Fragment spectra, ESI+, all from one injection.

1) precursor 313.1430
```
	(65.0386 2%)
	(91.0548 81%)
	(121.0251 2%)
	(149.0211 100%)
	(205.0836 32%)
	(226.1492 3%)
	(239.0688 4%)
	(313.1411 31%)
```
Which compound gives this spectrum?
Best ion formula, uncertain: C19H21O4+. This ion alone may not settle the call. Some main peaks are unassigned, so the spectrum may be mixed. Eluted at 180 s.

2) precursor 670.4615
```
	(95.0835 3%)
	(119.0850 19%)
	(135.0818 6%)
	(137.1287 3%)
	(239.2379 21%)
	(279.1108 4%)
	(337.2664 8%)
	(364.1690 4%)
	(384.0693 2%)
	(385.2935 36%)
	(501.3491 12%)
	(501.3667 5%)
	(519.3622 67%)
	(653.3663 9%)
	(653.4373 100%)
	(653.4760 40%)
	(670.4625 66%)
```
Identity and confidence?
Mass differences fit NH3 to 653.4373. Fragments with one fitting formula: 119.0850 C9H11+. Eluted at 307 s.

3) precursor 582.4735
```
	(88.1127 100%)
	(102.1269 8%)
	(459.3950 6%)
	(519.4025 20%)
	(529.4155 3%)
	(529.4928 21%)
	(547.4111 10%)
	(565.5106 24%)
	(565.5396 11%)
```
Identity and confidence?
Fragments with one fitting formula: 102.1269 C6H16N+, 88.1127 C5H14N+. Eluted at 304 s.

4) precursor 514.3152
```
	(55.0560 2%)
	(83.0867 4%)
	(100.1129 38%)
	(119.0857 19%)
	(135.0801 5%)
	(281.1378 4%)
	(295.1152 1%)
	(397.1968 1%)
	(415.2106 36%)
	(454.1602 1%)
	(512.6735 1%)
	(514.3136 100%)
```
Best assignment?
Formula candidates: C30H44NO6+ (73% of fragment height). If C30H44NO6+: fragment formulas: 415.2106 C24H31O6+, 281.1378 C15H21O5+, 135.0801 C9H11O+, 119.0857 C9H11+, 100.1129 C6H14N+. Eluted at 43 s.

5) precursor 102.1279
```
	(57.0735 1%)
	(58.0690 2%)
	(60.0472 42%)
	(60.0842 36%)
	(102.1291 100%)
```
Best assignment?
Best ion formula, uncertain: C6H16N+. Eluted at 318 s.

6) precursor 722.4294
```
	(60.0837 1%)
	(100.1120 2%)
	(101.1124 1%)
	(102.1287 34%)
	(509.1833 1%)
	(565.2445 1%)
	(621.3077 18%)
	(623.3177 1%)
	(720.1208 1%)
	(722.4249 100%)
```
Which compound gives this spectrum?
Fragments with one fitting formula: 102.1287 C6H16N+. Formula candidates: C35H64NO14+ (78% of fragment height). Eluted at 287 s.

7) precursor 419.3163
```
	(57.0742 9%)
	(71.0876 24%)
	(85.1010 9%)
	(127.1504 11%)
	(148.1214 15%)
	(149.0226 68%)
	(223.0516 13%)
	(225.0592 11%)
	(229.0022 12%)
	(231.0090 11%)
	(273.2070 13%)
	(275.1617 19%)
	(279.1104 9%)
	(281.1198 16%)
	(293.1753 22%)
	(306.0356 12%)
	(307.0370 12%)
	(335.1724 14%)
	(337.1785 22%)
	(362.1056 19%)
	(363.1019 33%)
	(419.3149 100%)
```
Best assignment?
The ion is C26H43O4+. This scan alone may not settle the call. Eluted at 275 s.

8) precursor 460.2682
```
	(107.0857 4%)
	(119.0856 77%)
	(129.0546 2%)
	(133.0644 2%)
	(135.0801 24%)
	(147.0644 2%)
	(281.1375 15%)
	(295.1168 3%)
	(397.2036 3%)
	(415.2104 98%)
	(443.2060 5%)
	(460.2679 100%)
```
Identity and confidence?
Best ion formula, uncertain: C26H38NO6+. (p = 0.59). Eluted at 42 s.
Fragment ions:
- 460.2679 C26H38NO6+ (precursor)
- 415.2104 C24H31O6+ (C2H7N lost)
- 281.1375 C15H21O5+
- 135.0801 C9H11O+
- 119.0856 C9H11+

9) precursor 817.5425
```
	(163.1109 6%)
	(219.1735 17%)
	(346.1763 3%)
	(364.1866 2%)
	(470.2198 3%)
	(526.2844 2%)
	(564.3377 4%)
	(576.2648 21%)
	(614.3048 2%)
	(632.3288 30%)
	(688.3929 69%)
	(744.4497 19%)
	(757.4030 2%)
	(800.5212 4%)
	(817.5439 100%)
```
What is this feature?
Best ion formula, uncertain: C48H73N4O7+. This scan alone may not settle the call. (p = 0.71). Eluted at 307 s.
Fragment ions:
- 817.5439 C48H73N4O7+ (precursor)
- 800.5212 C48H70N3O7+ (NH3 lost)
- 688.3929 C40H54N3O7+
- 632.3288 C36H46N3O7+
- 219.1735 C15H23O+
- 163.1109 C11H15O+

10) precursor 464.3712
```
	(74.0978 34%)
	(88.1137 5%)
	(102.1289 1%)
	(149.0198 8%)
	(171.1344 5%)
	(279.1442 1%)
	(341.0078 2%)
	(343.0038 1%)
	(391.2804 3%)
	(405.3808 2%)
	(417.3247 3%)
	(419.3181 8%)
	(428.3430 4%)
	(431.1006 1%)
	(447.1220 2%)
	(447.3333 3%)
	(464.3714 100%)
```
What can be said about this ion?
Best ion formula, uncertain: C28H50NO4+. This scan alone may not settle the call. Eluted at 312 s.

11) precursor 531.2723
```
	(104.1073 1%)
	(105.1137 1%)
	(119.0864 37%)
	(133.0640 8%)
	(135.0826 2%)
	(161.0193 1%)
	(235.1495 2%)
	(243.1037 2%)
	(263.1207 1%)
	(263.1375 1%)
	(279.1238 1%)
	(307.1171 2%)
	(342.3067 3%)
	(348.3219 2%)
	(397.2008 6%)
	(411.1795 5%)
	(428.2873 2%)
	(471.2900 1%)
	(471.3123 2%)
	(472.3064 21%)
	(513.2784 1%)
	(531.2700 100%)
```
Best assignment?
Best ion formula, uncertain: C33H39O6+. This ion alone may not settle the call. (p = 0.65). Eluted at 135 s.
Fragment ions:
- 531.2700 C33H39O6+ (precursor)
- 411.1795 C24H27O6+
- 397.2008 C24H29O5+
- 307.1171 C16H19O6+
- 235.1495 C18H19+
- 133.0640 C9H9O+
- 119.0864 C9H11+

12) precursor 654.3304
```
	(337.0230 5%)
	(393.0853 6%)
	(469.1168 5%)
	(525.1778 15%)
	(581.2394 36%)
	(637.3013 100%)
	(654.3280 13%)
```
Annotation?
Tentatively CC(C)(C)c1ccc(OP2(=O)OCC3(CO2)COP(=O)(Oc2ccc(C(C)(C)C)cc2C(C)(C)C)OC3)c(C(C)(C)C)c1 (C33H50O8P2, [M+NH4]+). (p = 0.63). Eluted at 160 s.
Fragment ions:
- 654.3280 C33H54NO8P2+ (precursor)
- 637.3013 C33H51O8P2+ (NH3 lost)
- 581.2394 C29H43O8P2+ (C4H11N lost)
- 525.1778 C25H35O8P2+
- 469.1168 C21H27O8P2+
- 393.0853 C15H23O8P2+
- 337.0230 C11H15O8P2+
Chance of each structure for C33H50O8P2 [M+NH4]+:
- CC(C)(C)c1ccc(OP2(=O)OCC3(CO2)COP(=O)(Oc2ccc(C(C)(C)C)cc2C(C)(C)C)OC3)c(C(C)(C)C)c1, p=63%
- not listed, p=37%

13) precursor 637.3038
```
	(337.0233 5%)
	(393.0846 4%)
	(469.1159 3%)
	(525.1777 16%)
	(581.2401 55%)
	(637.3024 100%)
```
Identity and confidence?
Best ion formula, uncertain: C33H51O8P2+. This ion alone may not settle the call. (p = 0.75). Eluted at 162 s.
Fragment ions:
- 637.3024 C33H51O8P2+ (precursor)
- 581.2401 C29H43O8P2+ (C4H8 lost)
- 525.1777 C25H35O8P2+
- 469.1159 C21H27O8P2+
- 393.0846 C15H23O8P2+
- 337.0233 C11H15O8P2+

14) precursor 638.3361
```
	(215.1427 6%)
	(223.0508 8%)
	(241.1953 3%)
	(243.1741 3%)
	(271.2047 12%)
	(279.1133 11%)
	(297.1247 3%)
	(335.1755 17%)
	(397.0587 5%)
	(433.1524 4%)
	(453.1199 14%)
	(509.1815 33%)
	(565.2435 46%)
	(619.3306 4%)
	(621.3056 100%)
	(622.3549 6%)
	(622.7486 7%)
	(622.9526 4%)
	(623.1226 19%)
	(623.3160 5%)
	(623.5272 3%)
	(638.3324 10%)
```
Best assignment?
Best ion formula, uncertain: C33H54NO7P2+. Eluted at 283 s.

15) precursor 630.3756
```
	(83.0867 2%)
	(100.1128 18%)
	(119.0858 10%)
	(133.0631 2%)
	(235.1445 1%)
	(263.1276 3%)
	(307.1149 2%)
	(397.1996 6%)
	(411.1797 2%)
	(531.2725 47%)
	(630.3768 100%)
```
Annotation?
Fragments with one fitting formula: 119.0858 C9H11+, 100.1128 C6H14N+. Eluted at 184 s.

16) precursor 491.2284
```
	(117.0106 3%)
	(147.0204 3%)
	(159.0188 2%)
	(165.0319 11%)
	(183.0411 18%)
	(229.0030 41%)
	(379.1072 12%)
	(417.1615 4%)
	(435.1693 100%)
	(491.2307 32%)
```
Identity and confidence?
Best ion formula, uncertain: C23H41O7P2+. (p = 0.59). Eluted at 104 s.
Fragment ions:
- 491.2307 C23H41O7P2+ (precursor)
- 435.1693 C19H33O7P2+ (C4H8 lost)
- 379.1072 C15H25O7P2+
- 229.0030 C5H11O6P2+
- 165.0319 C5H10O4P+

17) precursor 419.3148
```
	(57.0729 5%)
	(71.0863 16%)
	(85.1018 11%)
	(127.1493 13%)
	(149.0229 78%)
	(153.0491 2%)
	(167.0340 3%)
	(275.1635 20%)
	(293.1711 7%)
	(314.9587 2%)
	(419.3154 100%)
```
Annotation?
Likely Diisononyl phthalate, CC(C)CCCCCCOC(=O)c1ccccc1C(=O)OCCCCCCC(C)C or a close isomer (C26H42O4, [M+H]+). Class: Benzene and substituted derivatives. (p = 0.76). Eluted at 291 s.
Fragment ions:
- 419.3154 C26H43O4+ (precursor)
- 275.1635 C17H23O3+
- 167.0340 C8H7O4+
- 149.0229 C8H5O3+
- 85.1018 C6H13+
- 71.0863 C5H11+
Chance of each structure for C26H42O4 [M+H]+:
- Diisononyl phthalate, CC(C)CCCCCCOC(=O)c1ccccc1C(=O)OCCCCCCC(C)C, p=76%
- Bis(3,5,5-trimethylhexyl) phthalate, CC(CCOC(=O)c1ccccc1C(=O)OCCC(C)CC(C)(C)C)CC(C)(C)C, p=8%
- not listed, p=16%

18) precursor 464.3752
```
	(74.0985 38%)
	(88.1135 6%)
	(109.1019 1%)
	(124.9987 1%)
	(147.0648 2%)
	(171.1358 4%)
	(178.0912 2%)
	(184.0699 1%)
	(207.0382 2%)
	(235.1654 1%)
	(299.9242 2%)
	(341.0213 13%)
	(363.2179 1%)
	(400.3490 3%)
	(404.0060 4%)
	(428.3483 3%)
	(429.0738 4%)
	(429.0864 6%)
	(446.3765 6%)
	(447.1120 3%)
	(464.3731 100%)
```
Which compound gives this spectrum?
Reads as siloxane background ion. This scan alone may not settle the call. (p = 0.85). Eluted at 209 s.

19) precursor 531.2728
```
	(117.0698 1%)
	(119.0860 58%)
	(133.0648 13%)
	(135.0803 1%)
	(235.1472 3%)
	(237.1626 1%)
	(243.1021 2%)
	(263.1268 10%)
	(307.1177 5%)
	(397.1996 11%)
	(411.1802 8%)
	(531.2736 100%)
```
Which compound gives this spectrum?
Best ion formula, uncertain: C33H39O6+. This ion alone may not settle the call. (p = 0.88). Eluted at 157 s.
Fragment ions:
- 531.2736 C33H39O6+ (precursor)
- 411.1802 C24H27O6+
- 397.1996 C24H29O5+
- 307.1177 C16H19O6+
- 263.1268 C15H19O4+
- 235.1472 C18H19+
- 133.0648 C9H9O+
- 119.0860 C9H11+

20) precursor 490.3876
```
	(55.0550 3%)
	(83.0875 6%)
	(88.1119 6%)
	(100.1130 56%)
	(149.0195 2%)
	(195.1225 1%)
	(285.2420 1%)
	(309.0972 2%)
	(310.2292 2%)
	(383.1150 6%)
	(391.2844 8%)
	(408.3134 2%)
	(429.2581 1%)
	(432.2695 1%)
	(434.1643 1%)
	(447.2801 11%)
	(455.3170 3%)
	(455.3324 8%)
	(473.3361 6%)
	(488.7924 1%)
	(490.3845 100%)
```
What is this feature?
Fragments with one fitting formula: 100.1130 C6H14N+, 88.1119 C5H14N+, 55.0550 C4H7+. Formula candidates: C30H52NO4+ (41% of fragment height). Eluted at 175 s.

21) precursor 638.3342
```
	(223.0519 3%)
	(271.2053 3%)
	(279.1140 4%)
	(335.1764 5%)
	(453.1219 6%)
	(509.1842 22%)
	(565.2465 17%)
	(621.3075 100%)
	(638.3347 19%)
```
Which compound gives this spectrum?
Best ion formula, uncertain: C33H54NO7P2+. (p = 0.59). Eluted at 273 s.
Fragment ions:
- 638.3347 C33H54NO7P2+ (precursor)
- 621.3075 C33H51O7P2+ (NH3 lost)
- 565.2465 C29H43O7P2+ (C4H11N lost)
- 509.1842 C25H35O7P2+
- 453.1219 C21H27O7P2+
Chance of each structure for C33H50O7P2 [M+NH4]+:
- CC(C)(C)c1ccc(OP2OCC3(CO2)COP(=O)(Oc2ccc(C(C)(C)C)cc2C(C)(C)C)OC3)c(C(C)(C)C)c1, p=39%
- not listed, p=61%

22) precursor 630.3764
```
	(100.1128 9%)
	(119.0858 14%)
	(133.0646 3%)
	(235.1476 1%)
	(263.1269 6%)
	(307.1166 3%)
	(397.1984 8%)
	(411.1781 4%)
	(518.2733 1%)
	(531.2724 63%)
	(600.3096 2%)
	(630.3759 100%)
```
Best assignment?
Fragments with one fitting formula: 119.0858 C9H11+, 100.1128 C6H14N+. Formula candidates: C39H52NO6+ (87% of fragment height); C32H57NO9P+ (87% of fragment height). Eluted at 155 s.

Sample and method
Organism or sample type: Rattus norvegicus
Treatment: untrained control
Time: 4 week of age
Strain: low capacity runner (LCR)
Sex: Male
Method: RP LC-QTOF
Material: plasma
Dataset: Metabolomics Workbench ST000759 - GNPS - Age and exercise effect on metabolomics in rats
Keywords: Metabolomics Workbench, ST000759, MS analysis
